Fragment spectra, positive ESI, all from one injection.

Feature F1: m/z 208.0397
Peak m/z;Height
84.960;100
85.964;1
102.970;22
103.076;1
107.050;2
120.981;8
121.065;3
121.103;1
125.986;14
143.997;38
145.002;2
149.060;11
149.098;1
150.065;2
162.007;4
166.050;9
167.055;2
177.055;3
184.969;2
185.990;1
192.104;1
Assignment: Reads as calcium adduct ion (CaC7H10N3O2+). Confidence 0.80. RT 2.1 min.

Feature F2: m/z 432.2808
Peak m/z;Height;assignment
87.044;5;C4H7O2+
89.060;100;C4H9O2+
90.063;5;
107.070;2;
131.070;2;
133.086;69;C6H13O3+
134.089;5;
177.112;19;C8H17O4+
178.115;2;
221.138;4;
239.148;2;
283.174;1;
327.203;2;
371.228;3;
415.253;17;C18H39O10+ (loss of NH3)
416.257;4;
Assignment: Likely Nonaethylene glycol, OCCOCCOCCOCCOCCOCCOCCOCCOCCO (C18H38O10, [M+NH4]+). Class: Organooxygen compounds. Confidence 0.88. RT 2.1 min.
Chance of each structure for C18H38O10 [M+NH4]+: Nonaethylene glycol, OCCOCCOCCOCCOCCOCCOCCOCCOCCO 0.88 | none of these 0.12

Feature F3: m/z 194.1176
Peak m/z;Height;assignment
89.060;1;
93.070;1;
95.049;2;
107.049;5;C7H7O+ (loss of C4H9NO)
109.959;2;
113.964;8;
121.028;6;C7H5O2+ (loss of C4H11N)
122.060;1;
131.049;1;
131.951;1;
131.974;4;
135.021;1;
135.044;55;C8H7O2+ (loss of C3H9N)
136.048;5;
137.047;1;
137.060;1;
140.071;1;
141.970;1;
149.060;7;C9H9O2+ (loss of C2H7N)
149.961;2;
150.055;9;C8H8NO2+ (loss of C3H8)
153.055;1;
166.050;2;
170.973;1;
172.977;1;
177.055;26;
178.049;12;
194.118;100;precursor
Assignment: Ion C11H16NO2+, likely [M+H]+ of C11H15NO2; structure open. Confidence 0.71. RT 2.1 min.

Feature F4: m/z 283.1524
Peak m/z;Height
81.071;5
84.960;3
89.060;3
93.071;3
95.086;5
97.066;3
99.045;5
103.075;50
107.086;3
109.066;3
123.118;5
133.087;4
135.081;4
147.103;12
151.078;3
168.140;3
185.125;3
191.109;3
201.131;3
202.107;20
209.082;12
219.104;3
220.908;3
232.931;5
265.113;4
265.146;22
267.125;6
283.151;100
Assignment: Small ions: 103.075 C5H11O2+, 89.060 C4H9O2+. No formula scored well. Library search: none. RT 2.1 min.

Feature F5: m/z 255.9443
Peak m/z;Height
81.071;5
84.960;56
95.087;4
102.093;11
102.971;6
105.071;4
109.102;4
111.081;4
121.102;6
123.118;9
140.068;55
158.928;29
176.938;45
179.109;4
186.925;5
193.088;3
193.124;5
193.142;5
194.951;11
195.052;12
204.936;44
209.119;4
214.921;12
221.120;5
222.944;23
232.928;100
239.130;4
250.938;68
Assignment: Likely inorganic or metal-containing ion. Confidence 0.80. RT 2.1 min.

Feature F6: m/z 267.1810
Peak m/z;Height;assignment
81.071;1;
89.060;5;C4H9O2+
99.045;1;
103.075;100;C5H11O2+
104.079;6;
109.065;1;
133.087;1;
133.102;1;
136.063;3;
145.102;1;
147.102;13;C7H15O3+
161.098;1;
161.134;1;
163.113;1;
185.134;1;
191.109;1;
203.145;1;
205.124;1;
209.118;4;
220.909;2;
221.156;1;
233.119;2;
249.113;2;
249.150;2;
251.129;2;
Assignment: Tentatively 2,5,8,11,14,17-Hexaoxaoctadecane, COCCOCCOCCOCCOCCOC (C12H26O6, [M+H]+). Class: Organooxygen compounds. This scan alone may not settle the call. Confidence 0.56. RT 2.2 min.
Chance of each structure for C12H26O6 [M+H]+: 2,5,8,11,14,17-Hexaoxaoctadecane, COCCOCCOCCOCCOCCOC 0.56 | none of these 0.44

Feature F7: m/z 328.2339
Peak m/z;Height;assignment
79.109;4;
83.061;4;
89.060;38;C4H9O2+
95.086;6;C7H11+
99.045;5;C5H7O2+
103.075;100;C5H11O2+
107.035;4;
124.088;7;
133.087;19;
137.061;6;
147.103;38;
148.106;7;
162.069;15;
165.114;6;
177.114;7;
207.126;7;
210.127;5;
220.822;4;
237.911;4;
267.184;7;
268.190;5;
285.193;7;
293.144;5;
297.075;28;
325.072;4;
328.232;17;precursor
Assignment: Ion formula C14H34NO7+; adduct and structure open. Class: Organooxygen compounds. This scan alone may not settle the call. Confidence 0.97. RT 2.2 min.

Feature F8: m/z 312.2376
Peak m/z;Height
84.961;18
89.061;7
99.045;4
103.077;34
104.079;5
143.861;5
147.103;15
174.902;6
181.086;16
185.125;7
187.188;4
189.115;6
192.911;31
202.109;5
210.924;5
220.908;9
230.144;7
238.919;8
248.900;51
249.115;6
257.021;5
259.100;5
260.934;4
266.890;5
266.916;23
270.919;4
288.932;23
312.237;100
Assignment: Small ions: 99.045 C5H7O2+. No formula scored well. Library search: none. RT 2.2 min.

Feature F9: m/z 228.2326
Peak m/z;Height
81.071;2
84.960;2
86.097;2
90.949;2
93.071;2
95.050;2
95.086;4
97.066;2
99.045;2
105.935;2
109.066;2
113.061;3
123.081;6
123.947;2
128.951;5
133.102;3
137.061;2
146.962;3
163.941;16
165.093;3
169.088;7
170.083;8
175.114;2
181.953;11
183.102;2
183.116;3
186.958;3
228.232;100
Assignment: Tentative composition C14H30NO+. This scan alone may not settle the call. RT 2.2 min.

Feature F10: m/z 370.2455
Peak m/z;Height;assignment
87.040;3;
87.045;11;C4H7O2+
89.060;99;C4H9O2+
101.060;5;C5H9O2+
115.077;11;
124.087;26;
133.086;100;C6H13O3+
140.069;3;
177.093;3;
177.114;13;C11H15NO+•
219.748;3;
221.142;3;
239.151;4;
272.150;3;
355.240;6;
Assignment: Ion C16H36NO8+, likely [M+NH4]+ of C16H32O8; structure open. Confidence 0.86. RT 2.2 min.
Chance of each structure: 1,4,7,10,13,16,19,22-octaoxacyclotetracosane, C1COCCOCCOCCOCCOCCOCCOCCO1 as [M+NH4]+ 0.35 | NCCOCCOCCOCCOCCOCCOCCOCCO as [M+H]+ 0.04 | none of these 0.61

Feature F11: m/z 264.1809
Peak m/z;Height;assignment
81.071;2;
84.960;2;
85.065;2;
87.045;3;
91.055;1;
105.071;1;
121.102;2;
123.082;1;
130.086;100;C6H12NO2+
131.091;9;
135.004;1;
137.096;1;
140.014;1;
145.066;2;
156.077;1;
159.118;2;
173.062;6;
173.097;2;
176.978;1;
189.093;3;
190.064;2;
192.078;1;
205.089;6;
205.125;3;
219.104;2;
240.913;2;
247.100;2;
247.136;3;
Assignment: Tentative composition C12H26NO5+. Confidence 0.61. RT 2.3 min.

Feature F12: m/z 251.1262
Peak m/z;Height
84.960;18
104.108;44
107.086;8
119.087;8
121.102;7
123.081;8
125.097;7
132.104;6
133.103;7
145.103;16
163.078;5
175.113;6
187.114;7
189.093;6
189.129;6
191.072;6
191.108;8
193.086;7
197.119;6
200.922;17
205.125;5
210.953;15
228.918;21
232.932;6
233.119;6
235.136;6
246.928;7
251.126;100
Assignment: Tentative composition C12H20NaO4+. Another ion of the same compound would help confirm this. Some main peaks are unassigned, so the spectrum may be mixed. RT 2.3 min.

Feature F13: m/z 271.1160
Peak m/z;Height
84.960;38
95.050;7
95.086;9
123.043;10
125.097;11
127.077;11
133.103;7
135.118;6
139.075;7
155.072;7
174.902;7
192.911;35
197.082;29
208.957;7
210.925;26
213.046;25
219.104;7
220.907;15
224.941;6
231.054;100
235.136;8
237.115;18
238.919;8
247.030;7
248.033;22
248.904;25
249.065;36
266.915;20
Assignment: Likely inorganic or metal-containing ion. This scan alone may not settle the call. Confidence 0.78. RT 2.3 min.

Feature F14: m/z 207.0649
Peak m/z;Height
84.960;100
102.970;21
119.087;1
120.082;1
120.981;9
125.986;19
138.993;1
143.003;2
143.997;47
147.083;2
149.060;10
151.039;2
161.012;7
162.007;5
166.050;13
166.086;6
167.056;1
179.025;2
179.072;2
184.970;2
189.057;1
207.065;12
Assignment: Reads as calcium adduct ion (CaC5H15N2O4+). Confidence 0.87. RT 2.3 min.

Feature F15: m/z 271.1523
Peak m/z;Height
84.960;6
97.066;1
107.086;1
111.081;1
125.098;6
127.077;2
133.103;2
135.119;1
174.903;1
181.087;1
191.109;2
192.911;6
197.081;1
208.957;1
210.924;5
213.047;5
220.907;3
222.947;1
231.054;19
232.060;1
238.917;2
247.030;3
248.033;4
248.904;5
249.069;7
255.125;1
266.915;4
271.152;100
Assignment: Likely inorganic or metal-containing ion. This scan alone may not settle the call. Confidence 0.78. RT 2.3 min.

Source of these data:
Source: Zea mays with Bacillus subtilis
Instrument: Q-Exactive
Study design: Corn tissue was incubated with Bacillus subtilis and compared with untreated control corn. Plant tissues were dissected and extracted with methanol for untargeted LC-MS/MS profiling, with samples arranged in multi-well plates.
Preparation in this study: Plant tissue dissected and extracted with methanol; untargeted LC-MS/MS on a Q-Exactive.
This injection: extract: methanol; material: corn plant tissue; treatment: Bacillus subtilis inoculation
Project: Corn-Bacillus Interaction V
Keywords: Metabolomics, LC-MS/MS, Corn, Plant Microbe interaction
